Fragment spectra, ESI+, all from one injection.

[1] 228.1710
mz 83.0858 intensity 46 C6H11+
mz 89.0711 intensity 14 C3H9N2O+
mz 103.0868 intensity 100 C4H11N2O+
mz 126.0916 intensity 4 C7H12NO+
mz 139.1232 intensity 8 C8H15N2+ (loss of C3H7NO2)
mz 146.0926 intensity 80 C5H12N3O2+ (loss of C6H10)
mz 228.1720 intensity 74 C11H22N3O2+ precursor
What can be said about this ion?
Tentative composition C11H22N3O2+. Confidence 0.61. RT = 355 s

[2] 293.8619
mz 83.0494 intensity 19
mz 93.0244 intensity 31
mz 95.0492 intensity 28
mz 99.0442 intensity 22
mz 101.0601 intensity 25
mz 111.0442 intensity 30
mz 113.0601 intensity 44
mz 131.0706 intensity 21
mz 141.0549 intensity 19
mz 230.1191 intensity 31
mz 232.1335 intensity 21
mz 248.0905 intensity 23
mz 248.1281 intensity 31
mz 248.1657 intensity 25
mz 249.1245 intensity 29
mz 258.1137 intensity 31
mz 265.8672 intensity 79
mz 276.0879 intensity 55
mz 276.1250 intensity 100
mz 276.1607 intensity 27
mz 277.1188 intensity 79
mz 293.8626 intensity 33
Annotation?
Neutral losses: CO to 265.8672. Small ions: 83.0494 C5H7O+. No confident formula. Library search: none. RT = 137 s

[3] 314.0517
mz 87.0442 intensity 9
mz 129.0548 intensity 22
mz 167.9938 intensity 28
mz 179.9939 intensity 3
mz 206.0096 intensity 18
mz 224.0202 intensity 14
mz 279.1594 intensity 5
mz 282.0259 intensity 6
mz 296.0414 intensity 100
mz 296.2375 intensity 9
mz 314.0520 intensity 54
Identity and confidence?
Neutral losses: H2O to 296.0414, C6H10O4 to 167.9938. Small ions: 129.0548 C6H9O3+, 87.0442 C4H7O2+. Ranked ion formulas (unconfirmed): C9H14N3NaO6P+ (71% of fragment height); C10H14ClN3NaO5+ (71% of fragment height). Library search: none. RT = 487 s

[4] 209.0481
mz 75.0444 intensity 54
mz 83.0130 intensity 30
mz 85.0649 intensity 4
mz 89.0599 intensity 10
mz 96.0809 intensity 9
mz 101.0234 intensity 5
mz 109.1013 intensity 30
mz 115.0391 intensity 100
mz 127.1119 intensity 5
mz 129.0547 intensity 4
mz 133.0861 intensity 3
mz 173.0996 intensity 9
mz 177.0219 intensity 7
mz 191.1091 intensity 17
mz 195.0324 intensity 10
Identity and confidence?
Small ions: 115.0391 C5H7O3+, 89.0599 C4H9O2+, 75.0444 C3H7O2+. No confident formula. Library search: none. RT = 150 s

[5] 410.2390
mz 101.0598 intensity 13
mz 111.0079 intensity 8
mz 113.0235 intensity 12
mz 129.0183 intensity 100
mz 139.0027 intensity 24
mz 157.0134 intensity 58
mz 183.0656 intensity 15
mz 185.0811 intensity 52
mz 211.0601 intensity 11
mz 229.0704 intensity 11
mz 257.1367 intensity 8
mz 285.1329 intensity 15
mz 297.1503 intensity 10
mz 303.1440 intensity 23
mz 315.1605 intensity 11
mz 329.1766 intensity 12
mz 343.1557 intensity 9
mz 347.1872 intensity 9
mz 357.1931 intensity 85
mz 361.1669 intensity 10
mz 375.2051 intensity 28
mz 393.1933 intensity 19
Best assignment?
Small ions: 157.0134 C6H5O5+, 129.0183 C5H5O4+, 113.0235 C5H5O3+, 111.0079 C5H3O3+, 101.0598 C5H9O2+. No confident formula. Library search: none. RT = 444 s

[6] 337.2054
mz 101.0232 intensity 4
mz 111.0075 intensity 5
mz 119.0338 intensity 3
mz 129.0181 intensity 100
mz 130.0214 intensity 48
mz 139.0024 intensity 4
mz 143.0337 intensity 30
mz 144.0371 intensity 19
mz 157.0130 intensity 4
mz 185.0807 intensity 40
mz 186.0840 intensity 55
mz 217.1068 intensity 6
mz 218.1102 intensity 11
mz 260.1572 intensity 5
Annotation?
Composition C15H30NO7+; not identified further. What was isolated is the M+1 isotope of that ion. RT = 590 s

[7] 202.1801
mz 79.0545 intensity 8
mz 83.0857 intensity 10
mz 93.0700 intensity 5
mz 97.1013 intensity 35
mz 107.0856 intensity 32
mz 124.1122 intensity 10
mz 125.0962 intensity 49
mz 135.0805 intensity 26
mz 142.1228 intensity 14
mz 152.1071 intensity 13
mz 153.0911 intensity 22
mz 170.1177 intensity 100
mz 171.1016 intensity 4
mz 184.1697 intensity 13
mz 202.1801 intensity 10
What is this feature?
Composition C11H24NO2+; not identified further. Some main peaks are unassigned, so the spectrum may be mixed. RT = 341 s

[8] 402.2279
mz 83.0857 intensity 2 C6H11+
mz 84.0810 intensity 9 C5H10N+
mz 99.0442 intensity 2 C5H7O2+
mz 102.0915 intensity 21 C5H12NO+
mz 107.0856 intensity 2 C8H11+
mz 119.0858 intensity 3 C9H11+
mz 147.0806 intensity 4 C10H11O+
mz 173.0964 intensity 11 C12H13O+
mz 190.1228 intensity 7 C12H16NO+
mz 207.1019 intensity 24 C12H15O3+
mz 213.1299 intensity 3
mz 229.1222 intensity 2 C15H17O2+
mz 289.1440 intensity 3 C17H21O4+
mz 307.1548 intensity 3 C17H23O5+ (loss of C6H9N)
mz 317.1388 intensity 3 C18H21O5+ (loss of C5H11N)
mz 321.1702 intensity 3 C18H25O5+ (loss of C5H7N)
mz 335.1495 intensity 4
mz 349.1658 intensity 3
mz 349.2365 intensity 3
mz 353.1599 intensity 4
mz 367.1766 intensity 4
mz 402.2283 intensity 100 C23H32NO5+ precursor
What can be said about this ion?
Tentative composition C23H32NO5+. Confidence 0.57. RT = 435 s

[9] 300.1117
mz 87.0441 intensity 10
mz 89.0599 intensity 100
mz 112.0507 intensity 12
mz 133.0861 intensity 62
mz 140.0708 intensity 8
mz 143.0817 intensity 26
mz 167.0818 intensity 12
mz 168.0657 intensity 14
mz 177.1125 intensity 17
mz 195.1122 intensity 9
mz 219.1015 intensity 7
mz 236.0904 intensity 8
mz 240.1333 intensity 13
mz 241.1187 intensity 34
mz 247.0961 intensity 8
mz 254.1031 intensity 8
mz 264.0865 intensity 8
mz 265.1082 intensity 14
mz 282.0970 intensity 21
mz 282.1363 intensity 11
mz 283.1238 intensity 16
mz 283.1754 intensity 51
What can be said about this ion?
Small ions: 168.0657 C8H10NO3+, 167.0818 C8H11N2O2+, 143.0817 C6H11N2O2+, 140.0708 C7H10NO2+, 133.0861 C6H13O3+, 112.0507 C4H6N3O+, 89.0599 C4H9O2+, 87.0441 C4H7O2+. Possible markers: 133.0861 (polyethylene glycol unit), 89.0599 (polyethylene glycol unit). No confident formula. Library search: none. RT = 132 s

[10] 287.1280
mz 147.0443 intensity 100 C9H7O2+
mz 149.0599 intensity 9 C9H9O2+
mz 173.0600 intensity 5 C11H9O2+
mz 195.1382 intensity 8
mz 223.1122 intensity 38 C16H15O+ (loss of CH2O2 + H2O)
mz 237.1492 intensity 4
mz 241.1227 intensity 22 C16H17O2+ (loss of CH2O2)
mz 269.1177 intensity 6 C17H17O3+ (loss of H2O)
mz 287.1284 intensity 18 C17H19O4+ precursor
What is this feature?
Composition C17H19O4+; not identified further. A better scan would help confirm this. Confidence 0.95. RT = 510 s

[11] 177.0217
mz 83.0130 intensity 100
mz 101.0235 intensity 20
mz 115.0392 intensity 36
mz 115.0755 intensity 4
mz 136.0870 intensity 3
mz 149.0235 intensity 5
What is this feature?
Ranked ion formulas (unconfirmed): C6H9O4S+ (63% of fragment height). If right, neutral C6H8O4S, [M+H]+. Assuming C6H9O4S+: fragment formulas: 115.0392 C5H7O3+, 101.0235 C4H5O3+, 83.0130 C4H3O2+. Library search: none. RT = 153 s

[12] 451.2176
mz 115.0755 intensity 100 C6H11O2+
mz 129.0184 intensity 33 C5H5O4+
mz 133.0860 intensity 5 C6H13O3+
mz 147.0290 intensity 4 C5H7O5+
mz 157.0134 intensity 8 C6H5O5+
mz 183.0655 intensity 14 C9H11O4+
mz 201.0757 intensity 8 C9H13O5+
mz 211.0601 intensity 4
mz 217.0347 intensity 6 C8H9O7+
mz 229.0705 intensity 6 C10H13O6+
mz 243.0860 intensity 5 C11H15O6+
mz 321.1482 intensity 3
mz 361.1496 intensity 4
mz 433.2034 intensity 5
Identity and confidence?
C20H35O11+; most likely C20H34O11 as [M+H]+. No structure assigned. Confidence 0.79. RT = 327 s

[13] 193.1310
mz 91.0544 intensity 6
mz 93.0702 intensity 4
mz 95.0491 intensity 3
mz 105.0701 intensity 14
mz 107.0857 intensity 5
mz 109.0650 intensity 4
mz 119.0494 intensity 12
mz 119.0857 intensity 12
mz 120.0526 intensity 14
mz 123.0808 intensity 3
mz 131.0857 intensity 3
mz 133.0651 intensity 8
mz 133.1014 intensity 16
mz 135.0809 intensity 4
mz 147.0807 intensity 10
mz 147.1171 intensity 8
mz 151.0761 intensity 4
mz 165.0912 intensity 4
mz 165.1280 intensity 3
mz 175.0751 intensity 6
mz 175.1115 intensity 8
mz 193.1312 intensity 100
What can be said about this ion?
No confident formula. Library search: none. RT = 339 s

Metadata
Source given for the study: environmental samples
Mass spectrometer: Q Exactive
Study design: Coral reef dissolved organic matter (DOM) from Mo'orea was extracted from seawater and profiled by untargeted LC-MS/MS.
Material: seawater DOM (PPL extract)
Setting: coral reef, Mo'orea
Method: Q Exactive LC-MS/MS, PPL extract
Study: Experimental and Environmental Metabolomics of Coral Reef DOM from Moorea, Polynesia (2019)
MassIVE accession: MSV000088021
